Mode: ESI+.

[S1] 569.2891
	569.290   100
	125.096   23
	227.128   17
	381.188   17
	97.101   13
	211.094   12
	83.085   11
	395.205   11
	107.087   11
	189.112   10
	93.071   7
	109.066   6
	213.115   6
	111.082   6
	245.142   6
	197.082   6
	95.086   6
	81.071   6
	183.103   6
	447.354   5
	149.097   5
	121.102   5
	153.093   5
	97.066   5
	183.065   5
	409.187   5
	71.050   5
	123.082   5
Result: C27H46NaO11+; most likely C27H46O11 as [M+Na]+. No structure assigned. This ion alone may not settle the call. Estimated probability 0.71. It comes off at 4.4 min.
Assigned peaks: 569.290: precursor; 227.128: C12H19O4+; 211.094: C9H16NaO4+; 197.082: C10H13O4+; 189.112: C9H17O4+; 183.103: C10H15O3+; 183.065: C9H11O4+; 107.087: C8H11+; 97.101: C7H13+; 97.066: C6H9O+; 95.086: C7H11+; 93.071: C7H9+; 83.085: C6H11+; 81.071: C6H9+; 71.050: C4H7O+

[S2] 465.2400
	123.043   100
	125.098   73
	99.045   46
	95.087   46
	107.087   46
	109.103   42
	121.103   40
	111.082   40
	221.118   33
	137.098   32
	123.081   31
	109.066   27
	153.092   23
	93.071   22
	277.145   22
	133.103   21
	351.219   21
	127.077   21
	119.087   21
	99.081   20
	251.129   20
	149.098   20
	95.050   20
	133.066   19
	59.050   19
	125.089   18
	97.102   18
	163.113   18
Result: Small ions: 109.066 C7H9O+, 99.081 C6H11O+, 99.045 C5H7O2+, 97.102 C7H13+, 95.050 C6H7O+, 93.071 C7H9+, 59.050 C3H7O+. It comes off at 4.4 min.

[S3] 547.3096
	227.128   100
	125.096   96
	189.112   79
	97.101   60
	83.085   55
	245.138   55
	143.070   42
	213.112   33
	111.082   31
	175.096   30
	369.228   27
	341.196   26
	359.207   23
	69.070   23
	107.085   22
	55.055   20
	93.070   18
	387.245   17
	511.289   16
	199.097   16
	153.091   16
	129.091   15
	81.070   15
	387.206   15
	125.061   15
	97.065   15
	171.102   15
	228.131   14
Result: Best ion formula, uncertain: C27H47O11+. It comes off at 4.4 min.
Assigned peaks: 511.289: C27H43O9+ (2 H2O lost); 369.228: C20H33O6+; 359.207: C18H31O7+; 341.196: C18H29O6+; 245.138: C12H21O5+; 227.128: C12H19O4+; 213.112: C11H17O4+; 199.097: C10H15O4+; 189.112: C9H17O4+; 175.096: C8H15O4+; 171.102: C9H15O3+; 153.091: C9H13O2+; 143.070: C7H11O3+; 129.091: C7H13O2+; 107.085: C8H11+; 97.101: C7H13+; 97.065: C6H9O+; 93.070: C7H9+; 83.085: C6H11+; 81.070: C6H9+; 69.070: C5H9+; 55.055: C4H7+

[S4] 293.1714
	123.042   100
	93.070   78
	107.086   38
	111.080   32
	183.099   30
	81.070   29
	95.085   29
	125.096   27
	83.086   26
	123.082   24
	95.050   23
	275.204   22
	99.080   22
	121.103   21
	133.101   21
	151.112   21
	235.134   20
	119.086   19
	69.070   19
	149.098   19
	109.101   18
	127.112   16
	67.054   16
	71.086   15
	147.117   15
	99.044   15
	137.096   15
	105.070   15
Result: Small ions: 109.101 C8H13+, 107.086 C8H11+, 95.085 C7H11+, 95.050 C6H7O+, 93.070 C7H9+, 83.086 C6H11+, 81.070 C6H9+, 71.086 C5H11+, 69.070 C5H9+, 67.054 C5H7+. It comes off at 4.4 min.

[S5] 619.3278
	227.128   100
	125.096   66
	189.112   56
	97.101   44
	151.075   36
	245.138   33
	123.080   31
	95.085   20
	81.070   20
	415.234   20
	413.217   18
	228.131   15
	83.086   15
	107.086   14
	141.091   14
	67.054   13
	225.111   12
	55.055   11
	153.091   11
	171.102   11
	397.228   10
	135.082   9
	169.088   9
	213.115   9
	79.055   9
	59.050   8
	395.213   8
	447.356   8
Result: Small ions: 107.086 C8H11+, 97.101 C7H13+, 95.085 C7H11+, 83.086 C6H11+, 81.070 C6H9+, 79.055 C6H7+, 67.054 C5H7+, 59.050 C3H7O+, 55.055 C4H7+. Candidate ion formulas, none certain: C37H47O8+ (score 0.16, explains 96%). It comes off at 4.3 min.

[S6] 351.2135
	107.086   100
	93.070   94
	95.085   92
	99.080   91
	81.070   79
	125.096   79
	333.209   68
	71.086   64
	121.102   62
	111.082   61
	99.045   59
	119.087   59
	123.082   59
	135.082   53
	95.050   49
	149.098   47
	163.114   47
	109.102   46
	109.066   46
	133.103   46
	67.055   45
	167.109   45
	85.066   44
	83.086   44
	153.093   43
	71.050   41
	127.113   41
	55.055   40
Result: Small ions: 111.082 C7H11O+, 109.102 C8H13+, 109.066 C7H9O+, 107.086 C8H11+, 99.045 C5H7O2+, 95.085 C7H11+, 95.050 C6H7O+, 93.070 C7H9+, 85.066 C5H9O+, 83.086 C6H11+, 81.070 C6H9+, 71.086 C5H11+, 71.050 C4H7O+, 67.055 C5H7+, 55.055 C4H7+. It comes off at 4.4 min.

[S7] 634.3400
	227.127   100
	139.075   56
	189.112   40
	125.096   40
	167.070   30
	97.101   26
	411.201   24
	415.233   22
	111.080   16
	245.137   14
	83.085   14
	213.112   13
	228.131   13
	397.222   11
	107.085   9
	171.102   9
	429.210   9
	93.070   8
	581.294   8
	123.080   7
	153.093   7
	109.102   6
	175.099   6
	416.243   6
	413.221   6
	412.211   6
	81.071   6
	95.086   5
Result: Best ion formula, uncertain: C30H52NO13+. Estimated probability 0.69. It comes off at 4.4 min.
Assigned peaks: 581.294: C30H45O11+ (2 H2O + NH3 lost); 429.210: C21H33O9+; 415.233: C21H35O8+; 411.201: C21H31O8+; 397.222: C21H33O7+; 245.137: C12H21O5+; 227.127: C12H19O4+; 213.112: C11H17O4+; 189.112: C9H17O4+; 171.102: C9H15O3+; 167.070: C9H11O3+; 139.075: C8H11O2+; 111.080: C7H11O+; 109.102: C8H13+; 107.085: C8H11+; 97.101: C7H13+; 95.086: C7H11+; 93.070: C7H9+; 83.085: C6H11+; 81.071: C6H9+

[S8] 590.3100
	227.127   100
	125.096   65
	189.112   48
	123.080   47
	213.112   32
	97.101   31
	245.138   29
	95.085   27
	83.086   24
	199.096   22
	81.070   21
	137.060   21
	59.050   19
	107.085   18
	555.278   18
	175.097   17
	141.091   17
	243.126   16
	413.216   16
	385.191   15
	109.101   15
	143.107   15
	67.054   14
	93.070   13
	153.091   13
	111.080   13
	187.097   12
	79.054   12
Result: Best ion formula, uncertain: C28H49NO10P+. A better scan would help confirm this. Estimated probability 0.60. It comes off at 4.3 min.
Assigned peaks: 245.138: C12H21O5+; 243.126: C15H17NO2+•; 227.127: C12H19O4+; 213.112: C11H17O4+; 199.096: C10H15O4+; 189.112: C9H17O4+; 187.097: C9H15O4+; 175.097: C8H15O4+; 153.091: C9H13O2+; 143.107: C8H15O2+; 141.091: C8H13O2+; 137.060: C8H9O2+; 111.080: C7H11O+; 109.101: C8H13+; 107.085: C8H11+; 97.101: C7H13+; 95.085: C7H11+; 93.070: C7H9+; 83.086: C6H11+; 81.070: C6H9+; 79.054: C6H7+; 67.054: C5H7+; 59.050: C3H7O+

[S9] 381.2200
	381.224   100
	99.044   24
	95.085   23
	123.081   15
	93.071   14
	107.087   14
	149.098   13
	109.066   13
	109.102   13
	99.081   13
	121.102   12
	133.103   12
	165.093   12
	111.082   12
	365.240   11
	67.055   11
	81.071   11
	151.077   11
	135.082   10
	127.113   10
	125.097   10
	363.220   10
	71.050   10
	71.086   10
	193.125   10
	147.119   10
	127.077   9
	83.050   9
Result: Small ions: 109.102 C8H13+, 109.066 C7H9O+, 107.087 C8H11+, 99.081 C6H11O+, 95.085 C7H11+, 93.071 C7H9+, 83.050 C5H7O+, 81.071 C6H9+, 71.086 C5H11+, 71.050 C4H7O+, 67.055 C5H7+. It comes off at 4.4 min.

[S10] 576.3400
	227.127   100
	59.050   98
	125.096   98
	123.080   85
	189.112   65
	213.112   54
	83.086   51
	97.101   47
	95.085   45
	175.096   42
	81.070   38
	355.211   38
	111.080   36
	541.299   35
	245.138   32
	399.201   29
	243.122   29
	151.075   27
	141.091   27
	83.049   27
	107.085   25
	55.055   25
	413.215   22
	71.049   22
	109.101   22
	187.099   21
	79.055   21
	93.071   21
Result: Best ion formula, uncertain: C28H50NO11+. Estimated probability 0.56. It comes off at 4.4 min.
Assigned peaks: 541.299: C28H45O10+ (H2O + NH3 lost); 413.215: C21H33O8+; 399.201: C20H31O8+; 355.211: C19H31O6+; 245.138: C12H21O5+; 243.122: C12H19O5+; 227.127: C12H19O4+; 213.112: C11H17O4+; 189.112: C9H17O4+; 187.099: C12H13NO+•; 175.096: C8H15O4+; 151.075: C9H11O2+; 141.091: C8H13O2+; 111.080: C7H11O+; 109.101: C8H13+; 107.085: C8H11+; 97.101: C7H13+; 95.085: C7H11+; 93.071: C7H9+; 83.086: C6H11+; 83.049: C5H7O+; 81.070: C6H9+; 79.055: C6H7+; 71.049: C4H7O+; 59.050: C3H7O+; 55.055: C4H7+

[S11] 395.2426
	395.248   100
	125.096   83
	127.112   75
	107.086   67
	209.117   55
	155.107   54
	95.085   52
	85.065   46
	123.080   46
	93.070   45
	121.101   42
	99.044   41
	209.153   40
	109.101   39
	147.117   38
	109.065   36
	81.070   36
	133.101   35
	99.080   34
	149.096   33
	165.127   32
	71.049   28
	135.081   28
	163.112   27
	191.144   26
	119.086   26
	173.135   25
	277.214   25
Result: Candidate ion formulas, none certain: C22H35O6+ (score 0.68, explains 100%). The first would be C22H34O6 as [M+H]+. Under C22H35O6+: peaks explained: 277.214 C18H29O2+, 209.153 C13H21O2+, 209.117 C12H17O3+, 191.144 C13H19O+, 165.127 C11H17O+, 163.112 C11H15O+, 155.107 C9H15O2+, 149.096 C10H13O+, 147.117 C11H15+, 135.081 C9H11O+, 133.101 C10H13+, 127.112 C8H15O+, 119.086 C9H11+, 109.101 C8H13+, 109.065 C7H9O+, 107.086 C8H11+, 99.080 C6H11O+, 99.044 C5H7O2+, 95.085 C7H11+, 93.070 C7H9+, 85.065 C5H9O+, 81.070 C6H9+, 71.049 C4H7O+. It comes off at 4.4 min.

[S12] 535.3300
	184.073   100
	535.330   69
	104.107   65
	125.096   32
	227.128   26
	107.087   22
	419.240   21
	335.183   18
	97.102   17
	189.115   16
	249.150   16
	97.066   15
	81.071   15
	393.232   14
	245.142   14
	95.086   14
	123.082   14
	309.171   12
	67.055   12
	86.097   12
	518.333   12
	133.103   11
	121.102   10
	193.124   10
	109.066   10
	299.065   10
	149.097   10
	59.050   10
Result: Small ions: 109.066 C7H9O+, 107.087 C8H11+, 104.107 C5H14NO+, 97.102 C7H13+, 97.066 C6H9O+, 95.086 C7H11+, 86.097 C5H12N+, 81.071 C6H9+, 67.055 C5H7+, 59.050 C3H7O+. Possible markers: 104.107 (choline). It comes off at 4.4 min.

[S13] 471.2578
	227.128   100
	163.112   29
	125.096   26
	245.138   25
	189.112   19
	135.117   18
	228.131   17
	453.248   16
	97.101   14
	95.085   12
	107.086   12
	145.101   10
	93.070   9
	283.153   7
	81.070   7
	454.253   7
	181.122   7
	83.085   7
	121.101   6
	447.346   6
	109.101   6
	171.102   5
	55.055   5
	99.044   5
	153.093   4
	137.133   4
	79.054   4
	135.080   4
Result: C24H39O9+; most likely C24H38O9 as [M+H]+. No structure assigned. Estimated probability 0.83. It comes off at 4.3 min.
Assigned peaks: 453.248: C24H37O8+ (H2O lost); 283.153: C15H23O5+; 245.138: C12H21O5+; 227.128: C12H19O4+; 189.112: C9H17O4+; 181.122: C11H17O2+; 171.102: C9H15O3+; 163.112: C11H15O+; 145.101: C11H13+; 137.133: C10H17+; 135.117: C10H15+; 135.080: C9H11O+; 109.101: C8H13+; 107.086: C8H11+; 99.044: C5H7O2+; 97.101: C7H13+; 95.085: C7H11+; 93.070: C7H9+; 83.085: C6H11+; 81.070: C6H9+; 79.054: C6H7+; 55.055: C4H7+

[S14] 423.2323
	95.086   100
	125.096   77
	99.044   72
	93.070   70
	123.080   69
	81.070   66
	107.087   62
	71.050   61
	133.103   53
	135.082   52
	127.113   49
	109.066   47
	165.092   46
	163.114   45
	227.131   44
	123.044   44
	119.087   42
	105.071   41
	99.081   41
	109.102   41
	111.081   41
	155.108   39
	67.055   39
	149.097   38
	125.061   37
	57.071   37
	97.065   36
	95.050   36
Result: Small ions: 111.081 C7H11O+, 109.102 C8H13+, 109.066 C7H9O+, 107.087 C8H11+, 105.071 C8H9+, 99.081 C6H11O+, 97.065 C6H9O+, 95.086 C7H11+, 95.050 C6H7O+, 93.070 C7H9+, 81.070 C6H9+, 71.050 C4H7O+, 67.055 C5H7+, 57.071 C4H9+. It comes off at 4.4 min.

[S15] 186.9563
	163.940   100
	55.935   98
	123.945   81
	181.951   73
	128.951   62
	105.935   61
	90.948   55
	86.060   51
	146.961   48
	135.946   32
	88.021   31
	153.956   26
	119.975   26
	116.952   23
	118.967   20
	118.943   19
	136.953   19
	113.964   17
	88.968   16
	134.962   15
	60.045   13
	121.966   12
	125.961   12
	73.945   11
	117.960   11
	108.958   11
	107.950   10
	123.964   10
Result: Likely inorganic or metal-containing ion. Estimated probability 0.80. It comes off at 4.4 min.

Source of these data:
Source: Homo sapiens
Acquired on: Q Exactive
Study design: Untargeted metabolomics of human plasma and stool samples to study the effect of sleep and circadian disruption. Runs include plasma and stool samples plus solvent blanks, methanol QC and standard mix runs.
Preparation in this study: C18 reversed-phase UHPLC on a Thermo Q Exactive, positive polarity LC-MS/MS acquisition.
Run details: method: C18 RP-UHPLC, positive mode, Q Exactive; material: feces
Project: ONR HumanStudy
